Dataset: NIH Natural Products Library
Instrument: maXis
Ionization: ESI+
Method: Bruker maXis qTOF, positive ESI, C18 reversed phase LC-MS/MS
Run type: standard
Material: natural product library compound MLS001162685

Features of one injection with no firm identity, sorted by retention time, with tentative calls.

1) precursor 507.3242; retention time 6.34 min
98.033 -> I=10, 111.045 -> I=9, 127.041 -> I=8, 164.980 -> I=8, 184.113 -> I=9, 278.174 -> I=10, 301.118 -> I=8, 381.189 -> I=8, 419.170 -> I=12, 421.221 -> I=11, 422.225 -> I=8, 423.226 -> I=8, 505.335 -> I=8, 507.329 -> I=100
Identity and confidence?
Tentative composition C29H47O7+. This scan alone may not settle the call.

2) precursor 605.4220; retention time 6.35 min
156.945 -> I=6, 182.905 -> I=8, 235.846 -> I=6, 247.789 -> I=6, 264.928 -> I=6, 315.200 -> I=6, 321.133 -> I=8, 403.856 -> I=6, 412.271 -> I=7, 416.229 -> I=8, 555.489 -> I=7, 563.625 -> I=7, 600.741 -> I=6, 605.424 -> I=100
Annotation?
Tentative composition C30H62NaO10+. Another ion of the same compound would help confirm this.

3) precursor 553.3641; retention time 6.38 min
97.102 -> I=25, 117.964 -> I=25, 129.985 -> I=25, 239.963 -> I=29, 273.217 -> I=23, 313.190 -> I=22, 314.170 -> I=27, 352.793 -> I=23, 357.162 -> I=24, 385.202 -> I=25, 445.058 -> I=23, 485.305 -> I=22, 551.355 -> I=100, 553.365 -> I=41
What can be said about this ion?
Neutral losses: C5H8 to 485.305. Fragments with one fitting formula: 97.102 C7H13+. Formula: undetermined. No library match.

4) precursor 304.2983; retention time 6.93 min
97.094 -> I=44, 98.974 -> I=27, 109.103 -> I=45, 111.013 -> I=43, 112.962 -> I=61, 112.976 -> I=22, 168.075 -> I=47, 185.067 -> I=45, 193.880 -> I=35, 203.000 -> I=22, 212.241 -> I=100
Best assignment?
Tentative composition C21H38N+. Much of the strong signal is not assigned to this ion.

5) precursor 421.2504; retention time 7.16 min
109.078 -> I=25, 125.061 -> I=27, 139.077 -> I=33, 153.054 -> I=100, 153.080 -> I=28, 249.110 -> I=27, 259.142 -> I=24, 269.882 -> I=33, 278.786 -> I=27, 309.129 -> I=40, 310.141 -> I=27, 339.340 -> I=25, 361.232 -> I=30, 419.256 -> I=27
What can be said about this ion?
Neutral losses: C2H4O2 to 361.232. Fragments with one fitting formula: 109.078 C6H9N2+. Formula: undetermined. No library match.

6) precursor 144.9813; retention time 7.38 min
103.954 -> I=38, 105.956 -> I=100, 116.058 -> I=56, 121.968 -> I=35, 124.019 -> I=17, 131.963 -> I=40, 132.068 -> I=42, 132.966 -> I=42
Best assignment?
Likely inorganic or metal-containing ion. This scan alone may not settle the call. (p = 0.71)

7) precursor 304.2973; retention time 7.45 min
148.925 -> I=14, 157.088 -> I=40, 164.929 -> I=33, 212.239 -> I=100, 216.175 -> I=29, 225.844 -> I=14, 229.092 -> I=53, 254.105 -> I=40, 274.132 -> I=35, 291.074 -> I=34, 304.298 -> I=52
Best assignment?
Tentatively Benzododecinium, CCCCCCCCCCCC[N+](C)(C)Cc1ccccc1 or a related isomer (C21H38N, [M]+). Much of the strong signal is not assigned to this ion.

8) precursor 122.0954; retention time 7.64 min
106.064 -> I=27 <C7H8N+ (loss of CH4)>, 106.945 -> I=32, 107.074 -> I=100, 108.077 -> I=30
What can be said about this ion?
Likely formula C8H11N ([M+H]+, ion C8H12N+). This scan alone may not settle the call. (p = 0.88).
Ranked candidates for C8H11N [M+H]+: 29% N,N-Dimethylaniline, CN(C)c1ccccc1 | 9% 2,4,6-Trimethylpyridine, Cc1cc(C)nc(C)c1 | 62% not listed

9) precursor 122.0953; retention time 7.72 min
106.067 -> I=63 <C7H8N+ (loss of CH4)>, 107.072 -> I=100, 108.072 -> I=25, 120.083 -> I=31
Best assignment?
Tentatively N,N-Dimethylaniline, CN(C)c1ccccc1 (C8H11N, [M+H]+). (p = 0.66).
Ranked candidates for C8H11N [M+H]+: 66% N,N-Dimethylaniline, CN(C)c1ccccc1 | 34% not listed

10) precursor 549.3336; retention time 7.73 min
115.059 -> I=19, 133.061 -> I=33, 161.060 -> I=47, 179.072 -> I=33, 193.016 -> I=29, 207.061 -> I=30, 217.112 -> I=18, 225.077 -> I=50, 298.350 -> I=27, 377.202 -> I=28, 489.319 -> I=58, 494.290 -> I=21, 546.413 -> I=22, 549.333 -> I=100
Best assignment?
Neutral losses: C2H4O2 to 489.319. Ranked ion formulas (unconfirmed): C30H49N2O5S+ (83% of fragment height). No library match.

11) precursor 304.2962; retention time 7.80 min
136.114 -> I=26 <C9H14N+ (loss of C12H24)>, 177.834 -> I=4, 181.085 -> I=29, 204.074 -> I=17, 212.238 -> I=100 <C14H30N+ (loss of C7H8)>, 290.182 -> I=9
What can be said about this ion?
Tentative composition C21H38N+. (p = 0.62).
Ranked candidates for C21H38N [M]+: 47% Benzododecinium, CCCCCCCCCCCC[N+](C)(C)Cc1ccccc1 | 53% not listed

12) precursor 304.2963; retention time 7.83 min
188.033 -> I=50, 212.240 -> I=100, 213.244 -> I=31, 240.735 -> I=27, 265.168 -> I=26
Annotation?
Tentative composition C21H38N+.

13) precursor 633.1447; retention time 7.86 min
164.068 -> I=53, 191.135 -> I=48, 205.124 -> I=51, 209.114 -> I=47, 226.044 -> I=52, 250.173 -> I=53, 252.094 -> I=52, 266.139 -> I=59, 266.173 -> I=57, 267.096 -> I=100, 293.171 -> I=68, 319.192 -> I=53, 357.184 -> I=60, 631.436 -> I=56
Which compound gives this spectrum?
Tentative composition C27H30NaO16+. This scan alone may not settle the call.

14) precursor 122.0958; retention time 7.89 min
106.067 -> I=100 <C7H8N+ (loss of CH4)>, 107.074 -> I=87, 108.080 -> I=31, 122.096 -> I=19 <C8H12N+ precursor>
Best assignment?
Tentatively N,N-Dimethylaniline, CN(C)c1ccccc1 (C8H11N, [M+H]+). Likely class: Pyridines and derivatives. (p = 0.59).
Ranked candidates for C8H11N [M+H]+: 59% N,N-Dimethylaniline, CN(C)c1ccccc1 | 5% 2,4,6-Trimethylpyridine, Cc1cc(C)nc(C)c1 | 36% not listed

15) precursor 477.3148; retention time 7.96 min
105.066 -> I=6, 116.061 -> I=7, 153.056 -> I=70 <C8H9O3+>, 154.064 -> I=6, 155.054 -> I=9 <C4H11O6+>, 159.205 -> I=6, 171.067 -> I=9 <C8H11O4+>, 172.118 -> I=9, 253.072 -> I=14, 304.180 -> I=8, 365.196 -> I=44 <C18H30NaO6+ (loss of C8H16)>, 366.200 -> I=21, 475.280 -> I=6, 477.319 -> I=100 <C26H46NaO6+ precursor>
What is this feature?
Likely formula C26H46O6 ([M+Na]+, ion C26H46NaO6+). This scan alone may not settle the call. (p = 0.84)

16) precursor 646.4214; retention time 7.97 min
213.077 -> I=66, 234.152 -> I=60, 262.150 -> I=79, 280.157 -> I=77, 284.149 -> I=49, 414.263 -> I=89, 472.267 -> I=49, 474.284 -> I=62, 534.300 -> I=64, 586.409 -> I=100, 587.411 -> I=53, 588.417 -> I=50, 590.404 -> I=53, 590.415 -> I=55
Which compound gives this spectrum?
Ranked ion formulas (unconfirmed): C37H61NO6P+ (95% of fragment height). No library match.

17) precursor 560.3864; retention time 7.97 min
161.059 -> I=30, 162.130 -> I=34, 179.070 -> I=31, 197.079 -> I=74 <C8H14NaO4+>, 208.136 -> I=53 <C12H18NO2+>, 236.133 -> I=35, 254.142 -> I=57, 305.176 -> I=68, 336.136 -> I=34, 388.244 -> I=43 <C21H35NNaO4+ (loss of C10H20O2)>, 446.254 -> I=37 <C23H37NNaO6+ (loss of C8H18)>, 448.264 -> I=100 <C23H39NNaO6+ (loss of C8H16)>, 500.378 -> I=61, 558.380 -> I=30
What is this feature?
Tentative composition C31H55NNaO6+. This scan alone may not settle the call. (p = 0.71)

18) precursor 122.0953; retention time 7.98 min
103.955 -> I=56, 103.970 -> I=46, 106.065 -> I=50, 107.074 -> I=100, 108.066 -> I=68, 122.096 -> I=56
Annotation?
Ion formula C8H12N+; adduct and structure open. This scan alone may not settle the call.

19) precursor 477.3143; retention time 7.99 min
107.053 -> I=14, 125.061 -> I=41 <C7H9O2+>, 135.045 -> I=22 <C8H7O2+>, 136.048 -> I=9, 153.055 -> I=100 <C8H9O3+>, 154.061 -> I=19, 171.067 -> I=17 <C8H11O4+>, 172.114 -> I=11, 193.043 -> I=13, 253.066 -> I=10, 305.172 -> I=20 <C16H26NaO4+ (loss of C10H20O2)>, 365.195 -> I=59 <C18H30NaO6+ (loss of C8H16)>, 417.297 -> I=16 <C24H42NaO4+ (loss of C2H4O2)>, 477.317 -> I=51 <C26H46NaO6+ precursor>
Identity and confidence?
Likely formula C26H46O6 ([M+Na]+, ion C26H46NaO6+). (p = 0.86).
Ranked candidates for C26H46O6 [M+Na]+: 6% CCCCC(CC)COC(=O)C1CCC(OC(C)=O)CC1C(=O)OCC(CC)CCCC (in silico) | 4% CCCCC(CC)COC(=O)C1CC(OC(C)=O)CC(C(=O)OCC(CC)CCCC)C1 (in silico) | 90% not listed

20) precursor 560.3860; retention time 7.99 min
162.128 -> I=23 <C11H16N+>, 197.082 -> I=38 <C10H13O4+>, 208.133 -> I=21, 236.135 -> I=43, 254.137 -> I=46, 274.101 -> I=27, 276.125 -> I=28 <C15H18NO4+>, 305.171 -> I=23 <C16H26NaO4+>, 388.248 -> I=48 <C21H35NNaO4+ (loss of C10H20O2)>, 446.247 -> I=23, 448.267 -> I=62 <C23H39NNaO6+ (loss of C8H16)>, 500.375 -> I=73, 501.376 -> I=37, 560.394 -> I=100 <C31H55NNaO6+ precursor>
Which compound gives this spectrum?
Tentative composition C31H55NNaO6+. This scan alone may not settle the call. (p = 0.65)

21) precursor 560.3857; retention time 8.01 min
216.104 -> I=11 <C13H14NO2+>, 236.131 -> I=25 <C13H18NO3+>, 237.133 -> I=11, 254.143 -> I=20, 303.160 -> I=11, 305.170 -> I=19 <C16H26NaO4+>, 388.249 -> I=28 <C21H35NNaO4+ (loss of C10H20O2)>, 389.248 -> I=10, 448.269 -> I=17 <C23H39NNaO6+ (loss of C8H16)>, 449.275 -> I=14, 500.369 -> I=27 <C29H51NNaO4+ (loss of C2H4O2)>, 501.375 -> I=20, 558.388 -> I=13, 560.390 -> I=100
What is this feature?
Likely formula C31H55NO6 ([M+Na]+, ion C31H55NNaO6+). This scan alone may not settle the call. (p = 0.72)

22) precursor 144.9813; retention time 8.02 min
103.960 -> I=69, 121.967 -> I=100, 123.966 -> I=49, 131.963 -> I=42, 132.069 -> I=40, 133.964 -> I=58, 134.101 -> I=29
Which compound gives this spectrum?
Likely inorganic or metal-containing ion. (p = 0.80)

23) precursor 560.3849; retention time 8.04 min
123.943 -> I=11, 148.119 -> I=11, 179.068 -> I=23 <C8H12NaO3+>, 189.088 -> I=10 <C10H14NaO2+>, 190.125 -> I=17 <C12H16NO+>, 236.129 -> I=13, 280.062 -> I=11, 336.134 -> I=14, 344.239 -> I=10 <C16H35NNaO5+>, 388.251 -> I=11 <C21H35NNaO4+ (loss of C10H20O2)>, 448.264 -> I=44 <C23H39NNaO6+ (loss of C8H16)>, 500.371 -> I=27 <C29H51NNaO4+ (loss of C2H4O2)>, 501.374 -> I=19, 560.392 -> I=100 <C31H55NNaO6+ precursor>
What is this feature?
Tentative composition C31H55NNaO6+. This scan alone may not settle the call. (p = 0.68)

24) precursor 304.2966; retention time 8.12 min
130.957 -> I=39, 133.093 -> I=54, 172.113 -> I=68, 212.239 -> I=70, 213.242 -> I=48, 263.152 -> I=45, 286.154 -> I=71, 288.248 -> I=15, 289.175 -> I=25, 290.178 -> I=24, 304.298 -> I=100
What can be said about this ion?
Tentative composition C21H38N+. This scan alone may not settle the call. Much of the strong signal is not assigned to this ion.

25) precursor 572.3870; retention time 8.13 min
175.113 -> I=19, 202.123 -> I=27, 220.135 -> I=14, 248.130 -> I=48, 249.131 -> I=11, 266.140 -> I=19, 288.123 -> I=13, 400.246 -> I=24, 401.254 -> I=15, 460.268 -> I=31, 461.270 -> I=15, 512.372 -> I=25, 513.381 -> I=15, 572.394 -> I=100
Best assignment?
Neutral losses: C2H4O2 to 512.372. Ranked ion formulas (unconfirmed): C29H54N3O8+ (92% of fragment height). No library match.

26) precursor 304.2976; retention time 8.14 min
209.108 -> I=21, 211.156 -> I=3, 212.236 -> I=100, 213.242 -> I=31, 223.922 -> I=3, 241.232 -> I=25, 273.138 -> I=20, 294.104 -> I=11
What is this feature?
Tentatively Benzododecinium, CCCCCCCCCCCC[N+](C)(C)Cc1ccccc1 or a related isomer (C21H38N, [M]+).

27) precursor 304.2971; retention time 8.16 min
107.088 -> I=35 <C8H11+ (loss of C13H27N)>, 154.945 -> I=30, 184.892 -> I=24, 197.195 -> I=23, 212.239 -> I=100 <C14H30N+ (loss of C7H8)>, 248.147 -> I=20, 249.110 -> I=20, 289.169 -> I=19, 304.297 -> I=30
Annotation?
Tentatively Benzododecinium, CCCCCCCCCCCC[N+](C)(C)Cc1ccccc1 or a related isomer (C21H38N, [M]+). (p = 0.62).
Ranked candidates for C21H38N [M]+: 62% Benzododecinium, CCCCCCCCCCCC[N+](C)(C)Cc1ccccc1 | 38% not listed

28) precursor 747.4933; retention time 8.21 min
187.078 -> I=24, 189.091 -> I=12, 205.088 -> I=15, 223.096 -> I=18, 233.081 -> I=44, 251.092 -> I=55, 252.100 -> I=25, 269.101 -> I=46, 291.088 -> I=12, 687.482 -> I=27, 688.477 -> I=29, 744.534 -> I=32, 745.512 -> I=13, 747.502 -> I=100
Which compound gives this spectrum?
Ranked ion formulas (unconfirmed): C43H72O8P+ (86% of fragment height). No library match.

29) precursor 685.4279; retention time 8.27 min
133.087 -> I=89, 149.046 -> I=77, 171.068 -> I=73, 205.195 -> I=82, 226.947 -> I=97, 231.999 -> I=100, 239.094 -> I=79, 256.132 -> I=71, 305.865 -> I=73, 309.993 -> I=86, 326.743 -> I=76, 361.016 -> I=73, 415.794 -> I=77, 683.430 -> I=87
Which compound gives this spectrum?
Tentative composition C42H63NaO4P+. Another ion of the same compound would help confirm this.
